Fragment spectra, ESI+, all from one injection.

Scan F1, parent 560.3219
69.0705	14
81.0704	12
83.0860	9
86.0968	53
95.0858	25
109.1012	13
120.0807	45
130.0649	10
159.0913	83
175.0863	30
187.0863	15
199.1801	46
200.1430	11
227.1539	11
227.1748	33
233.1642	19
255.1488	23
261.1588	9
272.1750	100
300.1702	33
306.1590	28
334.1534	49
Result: Low-mass fragments fit 159.0913 C10H11N2+, 130.0649 C9H8N+, 120.0807 C8H10N+, 109.1012 C8H13+, 95.0858 C7H11+. No formula scored well. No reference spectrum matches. Retention 50.4 min.

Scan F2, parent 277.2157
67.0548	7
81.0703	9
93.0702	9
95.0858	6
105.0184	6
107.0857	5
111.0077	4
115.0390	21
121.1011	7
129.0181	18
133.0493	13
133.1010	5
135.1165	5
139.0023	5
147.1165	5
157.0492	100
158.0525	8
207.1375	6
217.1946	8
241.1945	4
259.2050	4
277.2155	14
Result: Low-mass fragments fit 147.1165 C11H15+, 107.0857 C8H11+, 95.0858 C7H11+, 93.0702 C7H9+. No formula scored well. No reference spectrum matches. Retention 50.4 min.

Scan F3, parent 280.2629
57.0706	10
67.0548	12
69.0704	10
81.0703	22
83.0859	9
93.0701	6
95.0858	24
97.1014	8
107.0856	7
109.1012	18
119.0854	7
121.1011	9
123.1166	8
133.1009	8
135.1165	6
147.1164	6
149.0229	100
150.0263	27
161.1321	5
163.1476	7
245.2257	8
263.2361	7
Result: Low-mass fragments fit 163.1476 C12H19+, 135.1165 C10H15+, 123.1166 C9H15+, 109.1012 C8H13+, 107.0856 C8H11+, 97.1014 C7H13+, 95.0858 C7H11+, 93.0701 C7H9+. No formula scored well. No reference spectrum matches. Retention 50.4 min.

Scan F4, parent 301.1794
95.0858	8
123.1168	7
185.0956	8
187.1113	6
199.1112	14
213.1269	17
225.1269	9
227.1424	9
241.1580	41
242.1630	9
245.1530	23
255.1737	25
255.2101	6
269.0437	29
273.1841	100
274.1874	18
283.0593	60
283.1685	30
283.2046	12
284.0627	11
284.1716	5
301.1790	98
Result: Low-mass fragments fit 123.1168 C9H15+, 95.0858 C7H11+. No formula scored well. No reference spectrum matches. Retention 50.5 min.

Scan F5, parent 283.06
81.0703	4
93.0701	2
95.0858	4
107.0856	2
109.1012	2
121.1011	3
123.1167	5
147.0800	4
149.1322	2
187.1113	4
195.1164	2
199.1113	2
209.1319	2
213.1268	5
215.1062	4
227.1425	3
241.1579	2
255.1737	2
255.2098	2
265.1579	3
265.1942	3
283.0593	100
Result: No formula scored well. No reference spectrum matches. Retention 50.5 min.

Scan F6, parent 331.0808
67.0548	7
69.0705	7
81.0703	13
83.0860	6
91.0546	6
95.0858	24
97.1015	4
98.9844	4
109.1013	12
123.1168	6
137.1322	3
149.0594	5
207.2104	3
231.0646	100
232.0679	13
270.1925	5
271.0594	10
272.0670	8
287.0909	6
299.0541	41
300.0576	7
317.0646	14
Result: Low-mass fragments fit 123.1168 C9H15+, 109.1013 C8H13+, 95.0858 C7H11+, 91.0546 C7H7+. No formula scored well. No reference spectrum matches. Retention 50.5 min.

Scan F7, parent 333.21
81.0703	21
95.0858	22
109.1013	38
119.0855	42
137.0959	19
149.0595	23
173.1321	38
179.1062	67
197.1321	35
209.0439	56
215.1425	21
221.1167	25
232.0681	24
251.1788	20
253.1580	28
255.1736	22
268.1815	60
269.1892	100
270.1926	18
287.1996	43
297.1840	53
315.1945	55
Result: Low-mass fragments fit 173.1321 C13H17+, 119.0855 C9H11+, 109.1013 C8H13+, 95.0858 C7H11+. No formula scored well. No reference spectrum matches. Retention 50.5 min.

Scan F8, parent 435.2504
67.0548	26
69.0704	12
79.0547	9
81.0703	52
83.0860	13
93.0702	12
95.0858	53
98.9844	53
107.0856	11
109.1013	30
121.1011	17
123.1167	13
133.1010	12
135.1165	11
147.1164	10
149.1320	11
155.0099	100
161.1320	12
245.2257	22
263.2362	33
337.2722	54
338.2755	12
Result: Low-mass fragments fit 161.1320 C12H17+, 149.1320 C11H17+, 147.1164 C11H15+, 135.1165 C10H15+, 133.1010 C10H13+, 123.1167 C9H15+, 109.1013 C8H13+, 107.0856 C8H11+, 95.0858 C7H11+, 93.0702 C7H9+. No formula scored well. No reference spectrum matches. Retention 50.5 min.

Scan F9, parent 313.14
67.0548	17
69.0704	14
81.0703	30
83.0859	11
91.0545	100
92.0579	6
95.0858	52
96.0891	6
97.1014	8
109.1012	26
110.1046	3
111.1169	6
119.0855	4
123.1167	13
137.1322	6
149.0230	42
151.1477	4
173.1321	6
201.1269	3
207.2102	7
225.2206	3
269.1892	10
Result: Low-mass fragments fit 173.1321 C13H17+, 137.1322 C10H17+, 123.1167 C9H15+, 111.1169 C8H15+, 109.1012 C8H13+, 97.1014 C7H13+, 95.0858 C7H11+, 91.0545 C7H7+. No formula scored well. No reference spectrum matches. Retention 50.5 min.

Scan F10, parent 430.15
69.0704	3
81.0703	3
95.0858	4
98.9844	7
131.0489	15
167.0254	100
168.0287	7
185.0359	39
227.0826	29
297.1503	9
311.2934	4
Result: No formula scored well. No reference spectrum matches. Retention 50.5 min.

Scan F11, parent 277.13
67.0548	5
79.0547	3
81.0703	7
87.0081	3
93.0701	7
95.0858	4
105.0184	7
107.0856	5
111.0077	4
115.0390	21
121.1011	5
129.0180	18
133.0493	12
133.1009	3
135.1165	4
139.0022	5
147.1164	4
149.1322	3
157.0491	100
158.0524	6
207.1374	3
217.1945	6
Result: Low-mass fragments fit 115.0390 C5H7O3+, 105.0184 C3H5O4+, 93.0701 C7H9+. No formula scored well. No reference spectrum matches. Retention 50.5 min.

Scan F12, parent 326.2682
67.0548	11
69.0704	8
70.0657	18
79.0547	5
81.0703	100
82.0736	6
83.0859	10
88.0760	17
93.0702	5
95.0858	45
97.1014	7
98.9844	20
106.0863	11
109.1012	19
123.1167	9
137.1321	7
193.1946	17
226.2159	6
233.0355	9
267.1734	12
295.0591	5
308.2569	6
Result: Low-mass fragments fit 137.1321 C10H17+, 123.1167 C9H15+, 109.1012 C8H13+, 106.0863 C4H12NO2+, 97.1014 C7H13+, 95.0858 C7H11+, 88.0760 C4H10NO+. No formula scored well. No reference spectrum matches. Retention 50.5 min.

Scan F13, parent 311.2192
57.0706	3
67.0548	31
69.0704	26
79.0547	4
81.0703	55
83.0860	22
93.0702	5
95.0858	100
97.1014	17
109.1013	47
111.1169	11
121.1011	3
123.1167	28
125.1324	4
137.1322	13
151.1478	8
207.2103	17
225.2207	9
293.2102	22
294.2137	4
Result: Low-mass fragments fit 111.1169 C8H15+, 109.1013 C8H13+, 97.1014 C7H13+, 95.0858 C7H11+, 93.0702 C7H9+. No formula scored well. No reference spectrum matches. Retention 50.5 min.

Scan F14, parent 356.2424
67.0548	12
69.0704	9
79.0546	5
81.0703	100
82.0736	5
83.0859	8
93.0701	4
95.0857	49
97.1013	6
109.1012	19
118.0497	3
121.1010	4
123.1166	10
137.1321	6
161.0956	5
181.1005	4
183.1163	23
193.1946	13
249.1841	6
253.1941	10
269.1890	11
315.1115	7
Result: Low-mass fragments fit 137.1321 C10H17+, 123.1166 C9H15+, 109.1012 C8H13+, 97.1013 C7H13+, 95.0857 C7H11+, 83.0859 C6H11+. No formula scored well. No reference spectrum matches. Retention 50.5 min.

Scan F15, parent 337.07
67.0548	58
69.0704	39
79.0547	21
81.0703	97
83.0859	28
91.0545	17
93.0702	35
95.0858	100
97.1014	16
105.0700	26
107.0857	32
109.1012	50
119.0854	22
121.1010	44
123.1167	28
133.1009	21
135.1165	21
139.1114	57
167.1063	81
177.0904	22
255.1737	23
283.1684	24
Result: Low-mass fragments fit 139.1114 C9H15O+, 135.1165 C10H15+, 133.1009 C10H13+, 123.1167 C9H15+, 119.0854 C9H11+, 109.1012 C8H13+, 107.0857 C8H11+, 105.0700 C8H9+, 97.1014 C7H13+, 95.0858 C7H11+, 93.0702 C7H9+, 91.0545 C7H7+. No formula scored well. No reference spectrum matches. Retention 50.5 min.

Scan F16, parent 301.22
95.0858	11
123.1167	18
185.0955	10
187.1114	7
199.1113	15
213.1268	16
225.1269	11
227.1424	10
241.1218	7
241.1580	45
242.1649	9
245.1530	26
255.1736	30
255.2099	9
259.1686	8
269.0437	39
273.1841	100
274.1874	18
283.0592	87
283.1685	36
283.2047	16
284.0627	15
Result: Low-mass fragments fit 123.1167 C9H15+, 95.0858 C7H11+. No formula scored well. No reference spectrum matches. Retention 50.5 min.

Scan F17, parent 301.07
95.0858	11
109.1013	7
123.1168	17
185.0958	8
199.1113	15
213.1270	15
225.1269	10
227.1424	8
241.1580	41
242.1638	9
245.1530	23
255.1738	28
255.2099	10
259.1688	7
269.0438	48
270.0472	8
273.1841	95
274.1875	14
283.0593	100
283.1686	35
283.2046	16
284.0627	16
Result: Low-mass fragments fit 95.0858 C7H11+. No formula scored well. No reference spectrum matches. Retention 50.5 min.

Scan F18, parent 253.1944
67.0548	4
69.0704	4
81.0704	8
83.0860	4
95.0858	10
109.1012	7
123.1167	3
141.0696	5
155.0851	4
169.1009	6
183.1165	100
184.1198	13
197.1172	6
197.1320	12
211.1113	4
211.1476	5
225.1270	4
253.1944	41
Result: Low-mass fragments fit 169.1009 C13H13+, 141.0696 C11H9+, 109.1012 C8H13+, 95.0858 C7H11+. No formula scored well. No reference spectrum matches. Retention 50.6 min.

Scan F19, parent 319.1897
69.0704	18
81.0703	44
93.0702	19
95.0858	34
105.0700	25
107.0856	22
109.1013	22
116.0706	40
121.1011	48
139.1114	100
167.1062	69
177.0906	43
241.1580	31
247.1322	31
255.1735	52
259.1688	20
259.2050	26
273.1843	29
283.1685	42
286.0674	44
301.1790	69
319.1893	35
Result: Low-mass fragments fit 139.1114 C9H15O+, 116.0706 C5H10NO2+, 109.1013 C8H13+, 107.0856 C8H11+, 105.0700 C8H9+, 95.0858 C7H11+, 93.0702 C7H9+. No formula scored well. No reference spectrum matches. Retention 50.6 min.

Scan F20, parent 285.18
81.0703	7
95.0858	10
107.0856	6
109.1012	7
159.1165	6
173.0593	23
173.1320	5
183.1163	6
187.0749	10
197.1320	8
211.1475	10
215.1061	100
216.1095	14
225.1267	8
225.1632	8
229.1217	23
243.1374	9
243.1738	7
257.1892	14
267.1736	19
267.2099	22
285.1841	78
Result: Low-mass fragments fit 109.1012 C8H13+, 107.0856 C8H11+, 95.0858 C7H11+. No formula scored well. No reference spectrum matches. Retention 50.6 min.

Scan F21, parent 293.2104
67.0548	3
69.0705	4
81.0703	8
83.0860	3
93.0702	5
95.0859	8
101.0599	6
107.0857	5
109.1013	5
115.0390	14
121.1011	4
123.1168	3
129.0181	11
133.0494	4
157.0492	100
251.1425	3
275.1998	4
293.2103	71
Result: Low-mass fragments fit 115.0390 C5H7O3+, 101.0599 C5H9O2+, 95.0859 C7H11+. No formula scored well. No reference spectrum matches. Retention 50.6 min.

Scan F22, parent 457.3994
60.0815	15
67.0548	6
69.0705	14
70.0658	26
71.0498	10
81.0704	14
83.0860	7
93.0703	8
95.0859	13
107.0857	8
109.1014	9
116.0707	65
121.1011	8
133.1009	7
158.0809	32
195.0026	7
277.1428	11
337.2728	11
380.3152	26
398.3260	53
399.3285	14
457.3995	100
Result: Low-mass fragments fit 158.0809 C7H12NO3+, 133.1009 C10H13+, 116.0707 C5H10NO2+, 109.1014 C8H13+, 107.0857 C8H11+, 95.0859 C7H11+. No formula scored well. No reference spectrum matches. Retention 50.6 min.

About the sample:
Species: Aspergillus wentii
Instrument: Q Exactive
Dataset: FAC-MS A terreus
Keywords: FAC-MS
Accession: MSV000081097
